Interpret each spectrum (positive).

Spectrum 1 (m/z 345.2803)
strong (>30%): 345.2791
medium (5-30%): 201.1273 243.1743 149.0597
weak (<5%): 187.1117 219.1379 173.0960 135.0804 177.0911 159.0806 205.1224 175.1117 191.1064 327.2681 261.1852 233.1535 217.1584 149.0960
Tentative composition C23H37O2+. A better scan would help confirm this. tR 1839 s.
Assigned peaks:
- m/z 135.0804 C9H11O+
- m/z 149.0597 C9H9O2+
- m/z 149.0960 C10H13O+
- m/z 159.0806 C11H11O+
- m/z 173.0960 C12H13O+
- m/z 175.1117 C12H15O+
- m/z 177.0911 C11H13O2+
- m/z 187.1117 C13H15O+
- m/z 191.1064 C12H15O2+
- m/z 201.1273 C14H17O+
- m/z 205.1224 C13H17O2+
- m/z 217.1584 C15H21O+
- m/z 219.1379 C14H19O2+
- m/z 233.1535 C15H21O2+
- m/z 243.1743 C17H23O+
- m/z 261.1852 C17H25O2+ (C6H12 lost)
- m/z 327.2681 C23H35O+ (H2O lost)
- m/z 345.2791 precursor

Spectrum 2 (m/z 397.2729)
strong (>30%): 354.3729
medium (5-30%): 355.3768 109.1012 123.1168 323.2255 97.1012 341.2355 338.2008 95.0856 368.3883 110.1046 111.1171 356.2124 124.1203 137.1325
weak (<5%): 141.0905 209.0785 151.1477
By mass alone: 137.1325 C10H17+, 123.1168 C9H15+, 111.1171 C8H15+, 109.1012 C8H13+, 97.1012 C7H13+, 95.0856 C7H11+. No formula scored well. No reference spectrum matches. tR 1854 s.

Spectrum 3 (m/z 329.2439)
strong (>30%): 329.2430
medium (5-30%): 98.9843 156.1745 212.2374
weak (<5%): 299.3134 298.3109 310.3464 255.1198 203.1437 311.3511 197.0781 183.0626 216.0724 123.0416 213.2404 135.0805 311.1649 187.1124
By mass alone: 156.1745 C10H22N+. No formula scored well. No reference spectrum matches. tR 1857 s.

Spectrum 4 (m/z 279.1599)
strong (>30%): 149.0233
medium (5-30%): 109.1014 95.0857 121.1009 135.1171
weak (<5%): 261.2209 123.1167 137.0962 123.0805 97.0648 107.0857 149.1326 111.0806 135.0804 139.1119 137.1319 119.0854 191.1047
Likely formula C16H22O4 ([M+H]+, ion C16H23O4+). Class: Benzene and substituted derivatives. tR 1869 s.
Structure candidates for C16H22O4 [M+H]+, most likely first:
- Dibutyl phthalate, CCCCOC(=O)c1ccccc1C(=O)OCCCC 17%
- Diisobutyl phthalate, CC(C)COC(=O)c1ccccc1C(=O)OCC(C)C 10%
- Octyl hydrogen phthalate, CCCCCCCCOC(=O)c1ccccc1C(=O)O 7%
- MEHP, CCCCC(CC)COC(=O)c1ccccc1C(=O)O 6%
- none of these 60%
Assigned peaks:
- m/z 95.0857 C7H11+
- m/z 97.0648 C6H9O+
- m/z 109.1014 C8H13+
- m/z 121.1009 C9H13+
- m/z 123.0805 C8H11O+
- m/z 123.1167 C9H15+
- m/z 135.1171 C10H15+
- m/z 137.0962 C9H13O+
- m/z 149.0233 C8H5O3+

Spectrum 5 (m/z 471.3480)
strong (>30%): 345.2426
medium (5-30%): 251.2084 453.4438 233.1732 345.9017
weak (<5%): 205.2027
Likely formula C30H46O4 ([M+H]+, ion C30H47O4+). A better scan would help confirm this. tR 1873 s.
Assigned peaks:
- m/z 233.1732 C12H25O4+
- m/z 345.2426 C22H33O3+

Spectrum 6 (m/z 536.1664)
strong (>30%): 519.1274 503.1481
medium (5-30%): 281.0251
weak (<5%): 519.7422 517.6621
Reads as siloxane background ion. A better scan would help confirm this. tR 1882 s.

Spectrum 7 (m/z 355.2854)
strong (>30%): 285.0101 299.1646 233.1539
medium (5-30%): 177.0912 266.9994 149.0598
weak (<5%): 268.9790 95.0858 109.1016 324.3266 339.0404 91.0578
Tentative composition C21H39O4+. This spectrum alone may not be enough to confirm it. tR 1882 s.

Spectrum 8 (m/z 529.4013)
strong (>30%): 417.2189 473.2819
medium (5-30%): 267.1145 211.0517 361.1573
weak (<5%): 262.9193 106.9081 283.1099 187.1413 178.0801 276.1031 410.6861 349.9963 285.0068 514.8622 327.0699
The ion is C32H53N2O4+. This ion alone may not settle the call. Some main peaks are unassigned, so the spectrum may be mixed. tR 1894 s.

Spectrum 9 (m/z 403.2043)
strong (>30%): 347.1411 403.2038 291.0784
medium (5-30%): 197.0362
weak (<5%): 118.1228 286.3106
Tentative composition C23H32O4P+. tR 1906 s.
Structure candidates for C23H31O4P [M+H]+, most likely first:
- Cc1cc2c(c(C(C)(C)C)c1)OP(=O)(O)Oc1c(cc(C)cc1C(C)(C)C)C2 16%
- none of these 84%
Assigned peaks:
- m/z 197.0362 C9H10O3P+
- m/z 291.0784 C15H16O4P+
- m/z 347.1411 C19H24O4P+ (C4H8 lost)
- m/z 403.2038 precursor

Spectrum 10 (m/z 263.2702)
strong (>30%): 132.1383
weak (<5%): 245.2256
Tentative composition C14H35N2O2+. A better scan would help confirm this. tR 1913 s.
Assigned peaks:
- m/z 132.1383 C7H18NO+

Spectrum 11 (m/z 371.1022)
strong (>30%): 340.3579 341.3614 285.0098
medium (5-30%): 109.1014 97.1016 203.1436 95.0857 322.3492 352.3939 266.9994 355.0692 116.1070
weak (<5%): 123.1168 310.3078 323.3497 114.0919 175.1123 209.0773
By mass alone: 109.1014 C8H13+, 97.1016 C7H13+, 95.0857 C7H11+. No formula scored well. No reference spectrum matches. tR 1925 s.

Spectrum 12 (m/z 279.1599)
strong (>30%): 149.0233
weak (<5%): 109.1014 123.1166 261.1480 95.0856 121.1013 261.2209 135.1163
[M+H]+ of C16H22O4; a weak lead is Dibutyl phthalate, CCCCOC(=O)c1ccccc1C(=O)OCCCC or something close to it. Class: Benzene and substituted derivatives. tR 1929 s.
Structure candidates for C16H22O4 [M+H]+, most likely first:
- Dibutyl phthalate, CCCCOC(=O)c1ccccc1C(=O)OCCCC 51%
- Diisobutyl phthalate, CC(C)COC(=O)c1ccccc1C(=O)OCC(C)C 7%
- MEHP, CCCCC(CC)COC(=O)c1ccccc1C(=O)O 5%
- none of these 37%
Assigned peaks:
- m/z 109.1014 C8H13+
- m/z 149.0233 C8H5O3+

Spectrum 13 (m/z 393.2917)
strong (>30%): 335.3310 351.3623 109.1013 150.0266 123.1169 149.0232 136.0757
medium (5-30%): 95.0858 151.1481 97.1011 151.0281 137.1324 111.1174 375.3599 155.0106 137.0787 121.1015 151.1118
By mass alone: 151.1481 C11H19+, 137.1324 C10H17+, 123.1169 C9H15+, 121.1015 C9H13+, 111.1174 C8H15+, 109.1013 C8H13+, 97.1011 C7H13+, 95.0858 C7H11+. No formula scored well. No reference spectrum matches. tR 1936 s.

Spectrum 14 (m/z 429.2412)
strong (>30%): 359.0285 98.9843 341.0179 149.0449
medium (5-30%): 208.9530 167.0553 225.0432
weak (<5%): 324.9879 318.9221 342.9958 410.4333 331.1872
Reads as siloxane background ion. tR 1942 s.

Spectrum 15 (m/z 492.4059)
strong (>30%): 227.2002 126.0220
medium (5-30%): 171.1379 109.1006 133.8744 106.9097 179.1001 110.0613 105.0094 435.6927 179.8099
Tentative composition C30H54NO4+. tR 1959 s.

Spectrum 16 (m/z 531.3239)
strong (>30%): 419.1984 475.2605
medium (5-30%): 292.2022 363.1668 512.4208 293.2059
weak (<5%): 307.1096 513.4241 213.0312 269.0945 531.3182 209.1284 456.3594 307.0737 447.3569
Tentative composition C31H48O5P+. tR 1960 s.
Assigned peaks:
- m/z 213.0312 C9H10O4P+
- m/z 307.1096 C16H20O4P+
- m/z 419.1984 C23H32O5P+
- m/z 475.2605 C27H40O5P+ (C4H8 lost)
- m/z 531.3182 precursor

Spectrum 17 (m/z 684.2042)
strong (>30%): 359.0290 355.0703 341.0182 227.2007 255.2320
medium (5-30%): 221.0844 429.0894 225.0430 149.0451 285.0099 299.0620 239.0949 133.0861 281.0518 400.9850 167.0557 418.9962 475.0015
Reads as siloxane background ion. tR 1975 s.

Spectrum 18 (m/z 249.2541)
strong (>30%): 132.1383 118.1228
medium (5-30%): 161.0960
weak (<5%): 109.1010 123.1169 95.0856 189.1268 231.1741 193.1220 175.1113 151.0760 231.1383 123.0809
By mass alone: 132.1383 C7H18NO+, 118.1228 C6H16NO+. No formula scored well. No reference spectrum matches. tR 1976 s.

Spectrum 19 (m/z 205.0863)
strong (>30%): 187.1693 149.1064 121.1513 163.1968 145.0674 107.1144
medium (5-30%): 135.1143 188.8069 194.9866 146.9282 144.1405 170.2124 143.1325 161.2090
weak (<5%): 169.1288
The ion is C12H13O3+. A better scan would help confirm this. Some main peaks are unassigned, so the spectrum may be mixed. tR 1983 s.

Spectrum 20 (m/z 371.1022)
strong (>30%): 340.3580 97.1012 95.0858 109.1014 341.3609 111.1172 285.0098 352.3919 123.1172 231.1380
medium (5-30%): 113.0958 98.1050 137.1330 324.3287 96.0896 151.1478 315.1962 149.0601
By mass alone: 151.1478 C11H19+, 137.1330 C10H17+, 123.1172 C9H15+, 111.1172 C8H15+, 109.1014 C8H13+, 97.1012 C7H13+, 95.0858 C7H11+. No formula scored well. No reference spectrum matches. tR 1989 s.

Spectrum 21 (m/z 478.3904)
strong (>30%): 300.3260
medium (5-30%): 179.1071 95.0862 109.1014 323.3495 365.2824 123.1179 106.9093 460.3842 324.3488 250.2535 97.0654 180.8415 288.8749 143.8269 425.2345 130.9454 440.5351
Tentative composition C29H52NO4+. tR 2018 s.
Assigned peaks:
- m/z 95.0862 C7H11+
- m/z 97.0654 C6H9O+
- m/z 109.1014 C8H13+
- m/z 123.1179 C9H15+
- m/z 179.1071 C11H15O2+
- m/z 250.2535 C17H32N+
- m/z 300.3260 C19H42NO+
- m/z 365.2824 C26H37O+

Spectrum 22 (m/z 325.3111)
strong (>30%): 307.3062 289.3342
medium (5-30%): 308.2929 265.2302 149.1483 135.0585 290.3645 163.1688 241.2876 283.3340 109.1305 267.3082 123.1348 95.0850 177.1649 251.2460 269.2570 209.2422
Tentative composition C21H41O2+. Some main peaks are unassigned, so the spectrum may be mixed. tR 2020 s.

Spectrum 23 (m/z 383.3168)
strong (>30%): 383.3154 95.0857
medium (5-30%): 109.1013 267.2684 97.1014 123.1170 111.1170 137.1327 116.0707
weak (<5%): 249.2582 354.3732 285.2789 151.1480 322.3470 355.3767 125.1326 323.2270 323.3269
Tentative composition C23H43O4+. tR 2026 s.
Assigned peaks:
- m/z 95.0857 C7H11+
- m/z 97.1014 C7H13+
- m/z 109.1013 C8H13+
- m/z 111.1170 C8H15+
- m/z 123.1170 C9H15+
- m/z 125.1326 C9H17+
- m/z 137.1327 C10H17+
- m/z 151.1480 C11H19+
- m/z 249.2582 C18H33+
- m/z 267.2684 C18H35O+
- m/z 285.2789 C18H37O2+ (C5H6O2 lost)
- m/z 383.3154 precursor

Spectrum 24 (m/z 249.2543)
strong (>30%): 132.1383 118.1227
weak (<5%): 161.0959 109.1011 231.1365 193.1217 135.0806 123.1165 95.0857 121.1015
By mass alone: 132.1383 C7H18NO+, 118.1227 C6H16NO+. No formula scored well. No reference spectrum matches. tR 2037 s.

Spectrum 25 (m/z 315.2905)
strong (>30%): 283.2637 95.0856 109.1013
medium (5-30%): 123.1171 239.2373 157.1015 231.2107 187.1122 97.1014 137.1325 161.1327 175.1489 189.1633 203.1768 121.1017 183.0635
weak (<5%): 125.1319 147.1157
[M+H]+ of C19H38O3; a weak lead is 2-methoxyethyl hexadecanoate, CCCCCCCCCCCCCCCC(=O)OCCOC or something close to it. tR 2039 s.
Structure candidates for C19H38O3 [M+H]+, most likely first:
- 2-methoxyethyl hexadecanoate, CCCCCCCCCCCCCCCC(=O)OCCOC 22%
- none of these 78%
Assigned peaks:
- m/z 95.0856 C7H11+
- m/z 97.1014 C7H13+
- m/z 109.1013 C8H13+
- m/z 121.1017 C9H13+
- m/z 123.1171 C9H15+
- m/z 125.1319 C9H17+
- m/z 137.1325 C10H17+
- m/z 161.1327 C12H17+
- m/z 231.2107 C17H27+ (C2H12O3 lost)
- m/z 239.2373 C16H31O+ (C3H8O2 lost)
- m/z 283.2637 C18H35O2+ (CH4O lost)

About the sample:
Species: Homo sapiens
Acquired on: LTQ Orbitrap Velos
Material: primary lung fibroblasts
Method: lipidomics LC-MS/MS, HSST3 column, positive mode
Treatment: mock infection (control)
Time: 12 h
Project: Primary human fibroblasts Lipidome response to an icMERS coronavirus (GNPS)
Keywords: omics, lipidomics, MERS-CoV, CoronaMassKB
